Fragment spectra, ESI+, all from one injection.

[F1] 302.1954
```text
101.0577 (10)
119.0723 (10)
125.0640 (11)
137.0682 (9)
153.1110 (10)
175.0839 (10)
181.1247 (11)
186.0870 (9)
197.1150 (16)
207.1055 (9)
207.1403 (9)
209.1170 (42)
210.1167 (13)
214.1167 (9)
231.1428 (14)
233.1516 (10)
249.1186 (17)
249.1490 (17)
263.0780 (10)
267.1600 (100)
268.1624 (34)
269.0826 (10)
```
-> Ion formula probably C15H28NO5+. RT = 3.1 min.
Peak formulas, by exact mass: 197.1150 C11H17O3+; 207.1403 C13H19O2+ (C2H9NO3 lost); 209.1170 C12H17O3+ (C3H11NO2 lost); 249.1490 C15H21O3+ (2 H2O + NH3 lost); 267.1600 C15H23O4+ (H2O + NH3 lost)

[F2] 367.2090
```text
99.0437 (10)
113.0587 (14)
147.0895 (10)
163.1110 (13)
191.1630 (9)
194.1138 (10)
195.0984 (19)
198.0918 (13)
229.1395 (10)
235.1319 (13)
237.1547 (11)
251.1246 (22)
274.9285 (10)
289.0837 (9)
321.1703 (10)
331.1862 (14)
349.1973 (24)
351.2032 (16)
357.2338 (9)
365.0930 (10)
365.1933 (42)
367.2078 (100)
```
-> Ion formula probably C18H32NaO6+. This ion alone may not settle the call. RT = 3.3 min

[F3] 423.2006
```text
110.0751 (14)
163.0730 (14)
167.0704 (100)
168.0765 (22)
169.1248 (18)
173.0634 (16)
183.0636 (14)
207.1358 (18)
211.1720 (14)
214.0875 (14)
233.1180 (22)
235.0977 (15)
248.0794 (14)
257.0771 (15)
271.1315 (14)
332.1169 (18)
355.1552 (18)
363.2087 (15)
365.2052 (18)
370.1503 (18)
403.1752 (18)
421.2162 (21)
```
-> Ion formula probably C22H31O8+. Much of the strong signal is not assigned to this ion. RT = 3.1 min

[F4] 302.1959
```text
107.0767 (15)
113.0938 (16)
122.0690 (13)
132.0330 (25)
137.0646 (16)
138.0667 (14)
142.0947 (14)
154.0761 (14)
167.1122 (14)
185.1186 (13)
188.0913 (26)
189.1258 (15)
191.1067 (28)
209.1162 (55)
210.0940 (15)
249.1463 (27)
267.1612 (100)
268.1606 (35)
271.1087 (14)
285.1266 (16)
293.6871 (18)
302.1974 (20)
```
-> Ion formula probably C15H28NO5+. RT = 3.0 min

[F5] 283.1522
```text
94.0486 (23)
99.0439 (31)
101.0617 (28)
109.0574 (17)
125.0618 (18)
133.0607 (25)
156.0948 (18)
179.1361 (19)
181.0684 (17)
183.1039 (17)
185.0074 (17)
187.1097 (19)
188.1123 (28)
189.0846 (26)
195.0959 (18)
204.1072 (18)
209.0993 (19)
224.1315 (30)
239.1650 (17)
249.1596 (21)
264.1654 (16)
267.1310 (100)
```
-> Mass differences fit CO2 to 239.1650. RT = 3.2 min

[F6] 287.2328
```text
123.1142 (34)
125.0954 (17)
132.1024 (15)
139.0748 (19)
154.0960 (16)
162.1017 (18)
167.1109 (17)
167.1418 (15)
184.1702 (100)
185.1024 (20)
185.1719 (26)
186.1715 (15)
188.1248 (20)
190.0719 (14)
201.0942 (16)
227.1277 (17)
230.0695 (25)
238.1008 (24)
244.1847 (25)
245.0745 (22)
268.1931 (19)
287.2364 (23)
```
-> Ion formula probably C15H31N2O3+. A better scan would help confirm this. Much of the strong signal is not assigned to this ion. RT = 3.3 min

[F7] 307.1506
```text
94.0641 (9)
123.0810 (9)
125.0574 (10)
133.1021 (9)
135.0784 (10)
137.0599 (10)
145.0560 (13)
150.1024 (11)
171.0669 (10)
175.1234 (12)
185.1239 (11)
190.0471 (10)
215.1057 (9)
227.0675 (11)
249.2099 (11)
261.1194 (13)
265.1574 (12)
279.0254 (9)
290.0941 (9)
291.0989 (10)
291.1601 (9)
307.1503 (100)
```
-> Ion formula probably C17H23O5+. A better scan would help confirm this. RT = 3.1 min

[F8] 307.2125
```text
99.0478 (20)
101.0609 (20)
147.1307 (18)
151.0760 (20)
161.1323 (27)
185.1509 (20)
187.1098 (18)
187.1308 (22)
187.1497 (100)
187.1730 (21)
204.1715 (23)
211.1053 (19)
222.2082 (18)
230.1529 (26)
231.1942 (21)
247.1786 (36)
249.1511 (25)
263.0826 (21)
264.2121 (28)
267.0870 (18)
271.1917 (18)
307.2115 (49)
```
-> Mass differences fit 2 H2O to 271.1917. RT = 3.3 min

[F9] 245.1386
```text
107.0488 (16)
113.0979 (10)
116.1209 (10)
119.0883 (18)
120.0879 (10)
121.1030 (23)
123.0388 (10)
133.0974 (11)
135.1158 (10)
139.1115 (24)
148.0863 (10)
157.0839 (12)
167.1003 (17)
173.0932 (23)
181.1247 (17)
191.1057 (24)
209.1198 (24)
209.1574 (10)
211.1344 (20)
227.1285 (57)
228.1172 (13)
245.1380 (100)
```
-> Ion formula probably C12H21O5+. RT = 3.2 min

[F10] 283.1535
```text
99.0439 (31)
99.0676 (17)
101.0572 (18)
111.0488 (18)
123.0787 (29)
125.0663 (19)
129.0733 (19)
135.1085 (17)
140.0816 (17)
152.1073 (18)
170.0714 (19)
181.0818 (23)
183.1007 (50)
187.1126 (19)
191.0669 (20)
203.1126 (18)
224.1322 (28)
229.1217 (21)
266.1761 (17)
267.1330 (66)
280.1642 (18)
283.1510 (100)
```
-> Ion formula probably C15H23O5+. A better scan would help confirm this. Much of the strong signal is not assigned to this ion. RT = 3.1 min

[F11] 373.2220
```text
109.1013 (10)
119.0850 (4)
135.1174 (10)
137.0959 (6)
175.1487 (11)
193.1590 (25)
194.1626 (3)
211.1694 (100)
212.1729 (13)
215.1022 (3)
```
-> Tentatively CC1=C(CCC(C)OC2OC(CO)C(O)C(O)C2O)C(C)(C)CC(=O)C1 or a related isomer (C19H32O7, [M+H]+). RT = 3.1 min.
Peak formulas, by exact mass: 109.1013 C8H13+; 135.1174 C10H15+; 137.0959 C9H13O+; 175.1487 C13H19+; 193.1590 C13H21O+; 211.1694 C13H23O2+
Chance of each structure for C19H32O7 [M+H]+: CC1=C(CCC(C)OC2OC(CO)C(O)C(O)C2O)C(C)(C)CC(=O)C1 0.55; other 0.45

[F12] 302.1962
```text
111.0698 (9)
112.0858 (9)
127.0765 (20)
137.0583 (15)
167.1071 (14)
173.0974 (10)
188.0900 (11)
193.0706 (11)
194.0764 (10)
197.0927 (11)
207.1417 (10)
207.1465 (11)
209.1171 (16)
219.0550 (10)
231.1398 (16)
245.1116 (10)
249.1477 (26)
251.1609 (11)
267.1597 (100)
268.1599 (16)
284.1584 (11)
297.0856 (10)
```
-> Ion formula probably C15H28NO5+. RT = 3.2 min.
Peak formulas, by exact mass: 127.0765 C7H11O2+; 137.0583 C8H9O2+; 167.1071 C10H15O2+; 173.0974 C12H13O+; 188.0900 C8H14NO4+; 209.1171 C12H17O3+ (C3H11NO2 lost); 231.1398 C15H19O2+ (H9NO3 lost); 249.1477 C15H21O3+ (2 H2O + NH3 lost); 267.1597 C15H23O4+ (H2O + NH3 lost)

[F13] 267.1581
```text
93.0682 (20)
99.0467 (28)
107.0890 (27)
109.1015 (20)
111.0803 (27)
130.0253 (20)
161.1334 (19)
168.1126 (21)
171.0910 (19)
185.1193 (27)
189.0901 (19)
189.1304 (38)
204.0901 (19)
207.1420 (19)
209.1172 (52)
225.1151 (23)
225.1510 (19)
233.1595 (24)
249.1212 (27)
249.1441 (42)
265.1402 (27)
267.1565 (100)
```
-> Ion formula probably C15H23O4+. RT = 3.2 min

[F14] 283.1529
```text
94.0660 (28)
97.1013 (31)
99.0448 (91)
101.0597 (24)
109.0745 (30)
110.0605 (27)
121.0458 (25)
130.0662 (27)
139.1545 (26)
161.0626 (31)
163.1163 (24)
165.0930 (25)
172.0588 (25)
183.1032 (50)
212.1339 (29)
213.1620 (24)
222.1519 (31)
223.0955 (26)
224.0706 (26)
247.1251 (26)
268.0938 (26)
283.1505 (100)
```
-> Low-mass fragments fit 97.1013 C7H13+, 94.0660 C6H8N+. RT = 3.1 min

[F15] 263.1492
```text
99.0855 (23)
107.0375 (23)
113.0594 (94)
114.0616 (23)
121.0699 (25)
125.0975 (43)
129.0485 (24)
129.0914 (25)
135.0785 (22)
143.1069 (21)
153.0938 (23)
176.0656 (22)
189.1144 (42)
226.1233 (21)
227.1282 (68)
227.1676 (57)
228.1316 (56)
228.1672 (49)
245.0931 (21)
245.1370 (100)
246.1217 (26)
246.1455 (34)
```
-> Ion formula probably C12H23O6+. A better scan would help confirm this. Much of the strong signal is not assigned to this ion. RT = 3.0 min

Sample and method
Sample origin: Homo sapiens
Mass spectrometer: maXis
Clinical group: healthy
Material: skin swab, chest
Method: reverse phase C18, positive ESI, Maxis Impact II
Time: Week 11
Project: Lululemon clothes study
Tags: clothes, beauty
